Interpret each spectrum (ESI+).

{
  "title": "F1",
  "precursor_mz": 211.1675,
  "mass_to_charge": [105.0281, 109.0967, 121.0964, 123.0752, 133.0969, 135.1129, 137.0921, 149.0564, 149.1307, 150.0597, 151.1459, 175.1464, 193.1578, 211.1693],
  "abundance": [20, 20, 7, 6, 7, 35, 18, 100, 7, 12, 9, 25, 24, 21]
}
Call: Mass differences fit H2O to 193.1578, 2 H2O to 175.1464. Likely formula C13H22O2 ([M+H]+, ion C13H23O2+). Some main peaks are unassigned, so the spectrum may be mixed. It comes off at 3.1 min.

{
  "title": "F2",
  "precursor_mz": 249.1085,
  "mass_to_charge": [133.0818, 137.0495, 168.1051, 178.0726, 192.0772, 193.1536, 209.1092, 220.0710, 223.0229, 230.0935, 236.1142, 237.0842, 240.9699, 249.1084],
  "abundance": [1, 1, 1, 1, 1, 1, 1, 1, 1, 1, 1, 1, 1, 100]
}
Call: Ion formula C12H18NaO4+; adduct and structure open. This ion alone may not settle the call. It comes off at 3.2 min.

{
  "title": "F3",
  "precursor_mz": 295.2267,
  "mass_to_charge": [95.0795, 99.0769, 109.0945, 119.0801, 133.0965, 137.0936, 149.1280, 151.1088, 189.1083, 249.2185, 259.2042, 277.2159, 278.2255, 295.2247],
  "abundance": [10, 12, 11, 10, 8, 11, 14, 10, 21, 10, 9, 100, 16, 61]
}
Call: Mass differences fit H2O to 277.2159. Fragment formulas: 277.2159 C18H29O2+, 249.2185 C17H29O+. Likely formula C18H30O3 ([M+H]+, ion C18H31O3+). It comes off at 3.4 min.

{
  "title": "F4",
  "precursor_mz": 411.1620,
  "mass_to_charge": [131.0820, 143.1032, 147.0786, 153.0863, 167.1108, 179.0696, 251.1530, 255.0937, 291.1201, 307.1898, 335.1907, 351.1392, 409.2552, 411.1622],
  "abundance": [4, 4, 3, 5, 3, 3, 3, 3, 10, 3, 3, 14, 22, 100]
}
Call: Mass differences fit C2H4O2 to 351.1392. Main product ions: 179.0696 C10H11O3+, 153.0863 C7H14NaO2+. Ion formula probably C18H28NaO9+. It comes off at 3.3 min.

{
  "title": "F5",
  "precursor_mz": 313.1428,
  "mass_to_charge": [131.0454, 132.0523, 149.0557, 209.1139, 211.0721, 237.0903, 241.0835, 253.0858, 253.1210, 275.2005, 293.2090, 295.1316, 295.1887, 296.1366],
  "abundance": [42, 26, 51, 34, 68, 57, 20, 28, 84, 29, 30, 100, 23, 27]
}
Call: Mass differences fit H2O to 295.1316, C2H4O2 to 253.1210. Likely formula C19H20O4 ([M+H]+, ion C19H21O4+). Some main peaks are unassigned, so the spectrum may be mixed. It comes off at 3.3 min.

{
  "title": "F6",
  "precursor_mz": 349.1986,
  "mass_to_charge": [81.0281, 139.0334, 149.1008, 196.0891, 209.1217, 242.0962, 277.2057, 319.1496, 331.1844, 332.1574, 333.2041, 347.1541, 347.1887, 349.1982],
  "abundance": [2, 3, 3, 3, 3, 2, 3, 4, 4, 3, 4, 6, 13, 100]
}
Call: Mass differences fit H2O to 331.1844. Ion formula probably C20H29O5+. A better scan would help confirm this. It comes off at 3.1 min.

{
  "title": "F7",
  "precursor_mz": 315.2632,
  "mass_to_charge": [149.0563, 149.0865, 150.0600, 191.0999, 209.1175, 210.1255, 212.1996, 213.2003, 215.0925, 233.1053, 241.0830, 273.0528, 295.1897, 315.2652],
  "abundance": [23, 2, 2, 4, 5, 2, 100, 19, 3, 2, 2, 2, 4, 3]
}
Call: Tentatively carboxymethyl-[3-(decanoylamino)propyl]-dimethylazanium, CCCCCCCCCC(=O)NCCC[N+](C)(C)CC(=O)O (C17H34N2O3, [M+H]+). A better scan would help confirm this. It comes off at 3.3 min.
Candidates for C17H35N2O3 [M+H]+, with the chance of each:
  carboxymethyl-[3-(decanoylamino)propyl]-dimethylazanium, CCCCCCCCCC(=O)NCCC[N+](C)(C)CC(=O)O: 0.68
  not listed: 0.32

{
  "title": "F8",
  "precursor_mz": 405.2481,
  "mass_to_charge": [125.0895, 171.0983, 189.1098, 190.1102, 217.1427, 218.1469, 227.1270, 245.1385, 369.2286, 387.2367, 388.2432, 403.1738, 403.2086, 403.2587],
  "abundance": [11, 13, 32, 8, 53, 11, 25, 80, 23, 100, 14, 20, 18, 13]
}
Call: Mass differences fit H2O to 387.2367, 2 H2O to 369.2286. Ion formula probably C20H37O8+. It comes off at 3.4 min.

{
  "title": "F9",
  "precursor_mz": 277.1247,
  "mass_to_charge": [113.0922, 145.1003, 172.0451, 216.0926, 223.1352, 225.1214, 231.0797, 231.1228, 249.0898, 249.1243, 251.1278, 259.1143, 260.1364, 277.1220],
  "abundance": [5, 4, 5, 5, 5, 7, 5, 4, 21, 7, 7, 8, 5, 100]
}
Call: Mass differences fit H2O to 259.1143. Ion formula probably C19H17O2+. A better scan would help confirm this. It comes off at 3.2 min.

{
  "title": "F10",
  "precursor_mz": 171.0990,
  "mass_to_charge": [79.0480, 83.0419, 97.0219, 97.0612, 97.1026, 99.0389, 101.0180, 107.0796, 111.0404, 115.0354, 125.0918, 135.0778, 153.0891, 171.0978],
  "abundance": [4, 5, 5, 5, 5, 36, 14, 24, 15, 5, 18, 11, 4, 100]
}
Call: Mass differences fit H2O to 153.0891, 2 H2O to 135.0778, C4H8 to 115.0354. No confident formula. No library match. It comes off at 3.4 min.

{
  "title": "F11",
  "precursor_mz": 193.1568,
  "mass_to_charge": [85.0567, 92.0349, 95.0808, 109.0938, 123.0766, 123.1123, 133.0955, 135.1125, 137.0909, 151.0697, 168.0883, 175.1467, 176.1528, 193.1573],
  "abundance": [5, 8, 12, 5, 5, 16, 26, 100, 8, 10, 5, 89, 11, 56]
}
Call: Mass differences fit H2O to 175.1467. Ion formula C13H21O+; adduct and structure open. Some main peaks are unassigned, so the spectrum may be mixed. It comes off at 3.3 min.

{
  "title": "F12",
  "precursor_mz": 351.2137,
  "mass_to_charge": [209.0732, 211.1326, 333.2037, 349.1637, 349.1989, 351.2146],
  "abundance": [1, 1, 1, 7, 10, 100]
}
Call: Mass differences fit H2O to 333.2037. Likely formula C18H32O5 ([M+Na]+, ion C18H32NaO5+). It comes off at 3.2 min.

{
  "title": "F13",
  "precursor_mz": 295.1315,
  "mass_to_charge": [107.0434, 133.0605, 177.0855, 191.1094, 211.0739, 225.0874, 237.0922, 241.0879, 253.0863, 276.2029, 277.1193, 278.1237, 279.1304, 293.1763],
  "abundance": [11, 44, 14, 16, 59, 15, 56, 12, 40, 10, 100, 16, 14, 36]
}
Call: Mass differences fit H2O to 277.1193. Likely formula C19H18O3 ([M+H]+, ion C19H19O3+). A better scan would help confirm this. It comes off at 3.1 min.

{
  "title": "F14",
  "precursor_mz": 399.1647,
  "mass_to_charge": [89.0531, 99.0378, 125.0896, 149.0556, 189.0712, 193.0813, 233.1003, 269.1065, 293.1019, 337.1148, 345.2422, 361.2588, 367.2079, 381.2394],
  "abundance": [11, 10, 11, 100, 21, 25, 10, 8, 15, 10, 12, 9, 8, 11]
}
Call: Ion formula C19H27O9+; adduct and structure open. A better scan would help confirm this. Some main peaks are unassigned, so the spectrum may be mixed. It comes off at 3.3 min.

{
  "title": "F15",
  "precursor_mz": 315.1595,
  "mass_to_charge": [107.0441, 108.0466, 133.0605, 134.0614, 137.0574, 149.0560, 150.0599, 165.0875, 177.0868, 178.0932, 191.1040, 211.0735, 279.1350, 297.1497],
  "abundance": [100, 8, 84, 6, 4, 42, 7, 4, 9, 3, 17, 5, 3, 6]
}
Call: Ion formula probably C19H23O4+. This ion alone may not settle the call. Some main peaks are unassigned, so the spectrum may be mixed. It comes off at 3.1 min.

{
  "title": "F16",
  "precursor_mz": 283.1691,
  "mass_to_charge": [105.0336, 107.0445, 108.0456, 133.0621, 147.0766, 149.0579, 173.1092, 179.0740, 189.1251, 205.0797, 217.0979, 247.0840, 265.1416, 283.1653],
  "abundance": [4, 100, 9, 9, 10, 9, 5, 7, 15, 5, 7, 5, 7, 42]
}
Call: Ion formula probably C19H23O2+. A better scan would help confirm this. Some main peaks are unassigned, so the spectrum may be mixed. It comes off at 3.1 min.

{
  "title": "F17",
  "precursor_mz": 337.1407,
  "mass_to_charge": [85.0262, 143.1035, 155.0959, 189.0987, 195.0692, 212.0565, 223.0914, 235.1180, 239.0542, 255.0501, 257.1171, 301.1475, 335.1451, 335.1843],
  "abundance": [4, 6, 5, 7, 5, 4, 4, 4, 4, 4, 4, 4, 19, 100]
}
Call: Ion formula C19H22NaO4+; adduct and structure open. This ion alone may not settle the call. It comes off at 3.1 min.

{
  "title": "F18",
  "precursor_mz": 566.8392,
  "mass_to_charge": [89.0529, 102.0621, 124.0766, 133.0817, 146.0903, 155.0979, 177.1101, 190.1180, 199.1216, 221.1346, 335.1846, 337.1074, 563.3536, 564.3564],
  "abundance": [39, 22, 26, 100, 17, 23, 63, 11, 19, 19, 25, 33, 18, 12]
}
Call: Low-mass fragments fit 146.0903 C5H12N3O2+, 124.0766 C7H10NO+. No confident formula. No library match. It comes off at 3.3 min.

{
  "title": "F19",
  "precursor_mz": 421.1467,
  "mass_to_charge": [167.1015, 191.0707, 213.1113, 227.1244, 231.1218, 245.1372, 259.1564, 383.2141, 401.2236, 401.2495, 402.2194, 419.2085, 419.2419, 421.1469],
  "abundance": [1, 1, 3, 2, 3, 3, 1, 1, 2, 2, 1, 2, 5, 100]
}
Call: Ion formula C19H26NaO9+; adduct and structure open. This ion alone may not settle the call. It comes off at 3.3 min.

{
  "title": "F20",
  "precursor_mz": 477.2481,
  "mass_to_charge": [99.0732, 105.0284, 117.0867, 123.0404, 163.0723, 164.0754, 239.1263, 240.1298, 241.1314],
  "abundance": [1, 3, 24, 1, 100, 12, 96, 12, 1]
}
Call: Ion formula probably C26H37O8+. A better scan would help confirm this. Some main peaks are unassigned, so the spectrum may be mixed. It comes off at 3.4 min.

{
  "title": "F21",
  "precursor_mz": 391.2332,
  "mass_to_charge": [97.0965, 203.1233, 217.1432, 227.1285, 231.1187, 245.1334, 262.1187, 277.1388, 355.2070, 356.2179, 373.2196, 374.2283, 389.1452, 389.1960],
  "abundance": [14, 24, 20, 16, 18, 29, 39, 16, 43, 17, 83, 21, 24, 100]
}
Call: Mass differences fit H2O to 373.2196. Ion formula C19H35O8+; adduct and structure open. A better scan would help confirm this. It comes off at 3.3 min.

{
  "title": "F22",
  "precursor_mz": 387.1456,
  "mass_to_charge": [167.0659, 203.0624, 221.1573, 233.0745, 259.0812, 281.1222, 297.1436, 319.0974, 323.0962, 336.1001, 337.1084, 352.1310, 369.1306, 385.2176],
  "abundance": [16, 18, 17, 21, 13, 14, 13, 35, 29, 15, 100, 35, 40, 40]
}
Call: Ion formula probably C21H23O7+. A better scan would help confirm this. It comes off at 3.2 min.
Candidates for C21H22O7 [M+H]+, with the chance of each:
  COc1cc(C2Oc3c(OC)cc(C=CC=O)cc3C2CO)cc(OC)c1O: 0.10
  not listed: 0.90

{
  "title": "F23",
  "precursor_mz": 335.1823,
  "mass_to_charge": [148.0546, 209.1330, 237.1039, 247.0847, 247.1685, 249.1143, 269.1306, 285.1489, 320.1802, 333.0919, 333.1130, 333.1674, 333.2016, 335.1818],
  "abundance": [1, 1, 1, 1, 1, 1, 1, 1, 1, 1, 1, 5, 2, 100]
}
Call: Ion formula probably C17H28NaO5+. This ion alone may not settle the call. It comes off at 3.2 min.

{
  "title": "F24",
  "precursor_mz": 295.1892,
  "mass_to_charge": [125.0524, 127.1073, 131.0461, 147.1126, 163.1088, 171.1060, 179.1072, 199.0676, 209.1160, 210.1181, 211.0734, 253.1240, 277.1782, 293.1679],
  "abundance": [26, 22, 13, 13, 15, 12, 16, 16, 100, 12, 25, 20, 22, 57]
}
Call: Mass differences fit H2O to 277.1782. No confident formula. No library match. It comes off at 3.3 min.

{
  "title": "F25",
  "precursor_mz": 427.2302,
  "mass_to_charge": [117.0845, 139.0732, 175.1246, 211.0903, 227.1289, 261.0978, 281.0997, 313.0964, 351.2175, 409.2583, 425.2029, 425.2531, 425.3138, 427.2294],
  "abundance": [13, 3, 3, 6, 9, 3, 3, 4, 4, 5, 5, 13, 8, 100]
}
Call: Ion formula C20H36NaO8+; adduct and structure open. This ion alone may not settle the call. It comes off at 3.4 min.

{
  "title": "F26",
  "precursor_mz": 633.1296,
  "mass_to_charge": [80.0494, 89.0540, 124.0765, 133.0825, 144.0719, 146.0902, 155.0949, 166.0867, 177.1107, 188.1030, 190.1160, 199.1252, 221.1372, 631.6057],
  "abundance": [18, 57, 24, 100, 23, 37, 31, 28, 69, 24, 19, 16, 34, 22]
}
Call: Low-mass fragments fit 146.0902 C5H12N3O2+, 124.0765 C7H10NO+, 80.0494 C5H6N+. No confident formula. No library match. It comes off at 3.3 min.

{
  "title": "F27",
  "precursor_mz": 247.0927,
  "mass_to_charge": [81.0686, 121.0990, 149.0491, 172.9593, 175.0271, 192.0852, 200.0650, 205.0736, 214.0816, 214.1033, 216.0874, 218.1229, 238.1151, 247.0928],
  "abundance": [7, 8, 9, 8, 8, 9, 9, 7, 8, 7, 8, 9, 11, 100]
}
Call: Ion formula probably C12H16NaO4+. A better scan would help confirm this. It comes off at 3.2 min.

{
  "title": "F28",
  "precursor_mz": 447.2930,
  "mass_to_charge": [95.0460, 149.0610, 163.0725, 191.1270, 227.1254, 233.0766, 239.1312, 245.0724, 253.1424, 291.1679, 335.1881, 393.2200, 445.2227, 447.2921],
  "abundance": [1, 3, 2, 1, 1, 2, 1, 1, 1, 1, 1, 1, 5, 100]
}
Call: Ion formula probably C21H44NaO8+. This ion alone may not settle the call. It comes off at 3.4 min.

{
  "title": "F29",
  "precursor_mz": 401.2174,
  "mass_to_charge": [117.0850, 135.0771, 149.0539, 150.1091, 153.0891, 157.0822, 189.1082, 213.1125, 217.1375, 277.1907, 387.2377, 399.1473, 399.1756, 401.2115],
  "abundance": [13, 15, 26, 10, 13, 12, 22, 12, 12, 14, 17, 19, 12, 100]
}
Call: Ion formula probably C20H33O8+. This ion alone may not settle the call. Some main peaks are unassigned, so the spectrum may be mixed. It comes off at 3.4 min.

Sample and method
Organism or sample type: Homo sapiens
Mass spectrometer: maXis
Study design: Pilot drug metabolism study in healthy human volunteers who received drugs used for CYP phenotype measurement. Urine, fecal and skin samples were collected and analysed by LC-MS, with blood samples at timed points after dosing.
Clinical group: healthy
Material: skin
Project: DrugMetabolism
Keywords: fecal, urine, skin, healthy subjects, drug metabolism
